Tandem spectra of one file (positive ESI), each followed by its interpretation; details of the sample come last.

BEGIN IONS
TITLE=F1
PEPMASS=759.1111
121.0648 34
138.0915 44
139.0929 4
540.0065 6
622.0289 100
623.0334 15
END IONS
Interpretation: Low-mass fragments fit 138.0915 C8H12NO+, 121.0648 C8H9O+. RT = 0.6 min

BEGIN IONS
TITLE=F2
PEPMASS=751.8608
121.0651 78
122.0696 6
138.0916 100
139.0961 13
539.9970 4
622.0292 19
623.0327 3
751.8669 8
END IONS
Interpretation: Low-mass fragments fit 138.0916 C8H12NO+, 121.0651 C8H9O+. RT = 0.6 min

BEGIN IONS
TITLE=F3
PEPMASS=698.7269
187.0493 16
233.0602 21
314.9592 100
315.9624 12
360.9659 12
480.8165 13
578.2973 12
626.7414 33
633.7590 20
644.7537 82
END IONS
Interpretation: Reads as inorganic or metal-containing ion. Estimated probability 0.65. RT = 0.8 min

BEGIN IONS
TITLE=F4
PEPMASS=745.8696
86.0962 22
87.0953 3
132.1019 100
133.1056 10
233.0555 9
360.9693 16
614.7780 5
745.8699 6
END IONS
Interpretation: Low-mass fragments fit 132.1019 C6H14NO2+, 86.0962 C5H12N+. Possible markers: 86.0962 (leucine or isoleucine immonium). RT = 0.5 min

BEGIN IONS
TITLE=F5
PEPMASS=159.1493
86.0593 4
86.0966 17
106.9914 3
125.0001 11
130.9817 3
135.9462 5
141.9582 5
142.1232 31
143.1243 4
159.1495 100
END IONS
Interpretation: Likely formula C8H18N2O ([M+H]+, ion C8H19N2O+). This scan alone may not settle the call. Estimated probability 0.92. RT = 0.6 min.
Annotated peaks: m/z 86.0593 C4H8NO+ (loss of C4H11N); m/z 86.0966 C5H12N+ (loss of C3H7NO); m/z 142.1232 C8H16NO+ (loss of NH3); m/z 159.1495 precursor
Chance of each structure for C8H18N2O [M+H]+: C3:0 Cadaverine, CCC(=O)NCCCCCN (0.18); something else (0.82)

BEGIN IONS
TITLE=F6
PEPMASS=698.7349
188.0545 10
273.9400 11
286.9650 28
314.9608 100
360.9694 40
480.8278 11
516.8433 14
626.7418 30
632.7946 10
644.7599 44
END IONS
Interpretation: Reads as inorganic or metal-containing ion. Estimated probability 0.65. RT = 0.7 min

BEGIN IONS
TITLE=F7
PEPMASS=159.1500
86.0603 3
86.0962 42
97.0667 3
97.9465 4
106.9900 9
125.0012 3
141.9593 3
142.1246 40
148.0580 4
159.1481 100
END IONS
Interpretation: Precursor loses NH3 to 142.1246. Low-mass fragments fit 86.0962 C5H12N+, 86.0603 C4H8NO+. Possible markers: 86.0962 (leucine or isoleucine immonium). RT = 0.6 min

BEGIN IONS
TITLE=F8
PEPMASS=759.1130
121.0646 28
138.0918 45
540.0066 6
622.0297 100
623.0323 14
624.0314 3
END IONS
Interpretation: Low-mass fragments fit 138.0918 C8H12NO+, 121.0646 C8H9O+. RT = 0.5 min

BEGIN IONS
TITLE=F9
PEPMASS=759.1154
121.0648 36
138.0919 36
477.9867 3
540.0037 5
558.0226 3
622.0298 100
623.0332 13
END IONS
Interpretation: Low-mass fragments fit 138.0919 C8H12NO+, 121.0648 C8H9O+. RT = 0.5 min

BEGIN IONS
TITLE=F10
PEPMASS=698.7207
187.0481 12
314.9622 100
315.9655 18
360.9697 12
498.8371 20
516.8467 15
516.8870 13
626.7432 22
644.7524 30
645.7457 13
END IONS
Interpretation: Reads as inorganic or metal-containing ion. Estimated probability 0.65. RT = 0.7 min

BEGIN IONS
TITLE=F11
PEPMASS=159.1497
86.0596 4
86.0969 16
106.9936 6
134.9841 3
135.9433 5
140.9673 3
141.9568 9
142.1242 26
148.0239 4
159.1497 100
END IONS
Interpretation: Best ion formula, uncertain: C8H19N2O+. RT = 0.6 min

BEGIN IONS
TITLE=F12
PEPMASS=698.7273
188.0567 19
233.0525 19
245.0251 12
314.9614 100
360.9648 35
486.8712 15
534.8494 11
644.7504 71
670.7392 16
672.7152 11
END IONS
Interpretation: Reads as inorganic or metal-containing ion. Estimated probability 0.65. RT = 0.7 min

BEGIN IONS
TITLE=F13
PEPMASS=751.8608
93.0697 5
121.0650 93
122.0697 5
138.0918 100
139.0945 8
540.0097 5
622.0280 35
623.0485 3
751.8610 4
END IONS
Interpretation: Low-mass fragments fit 138.0918 C8H12NO+, 121.0650 C8H9O+. RT = 0.6 min

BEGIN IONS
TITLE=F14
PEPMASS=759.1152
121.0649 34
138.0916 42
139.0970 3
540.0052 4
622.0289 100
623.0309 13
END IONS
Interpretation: Low-mass fragments fit 138.0916 C8H12NO+, 121.0649 C8H9O+. RT = 0.6 min

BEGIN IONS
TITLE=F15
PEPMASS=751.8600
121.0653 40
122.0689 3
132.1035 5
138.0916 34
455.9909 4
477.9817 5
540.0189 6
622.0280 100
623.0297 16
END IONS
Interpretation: Low-mass fragments fit 138.0916 C8H12NO+, 121.0653 C8H9O+. RT = 0.6 min

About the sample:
Organism: Homo sapiens
Mass spectrometer: maXis
Study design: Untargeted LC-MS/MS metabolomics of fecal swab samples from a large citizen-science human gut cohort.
Clinical group: unhealthy (not otherwise specified)
Extract: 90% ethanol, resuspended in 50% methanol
Material: feces
Dataset: AmericanGut3K dataset
Accession: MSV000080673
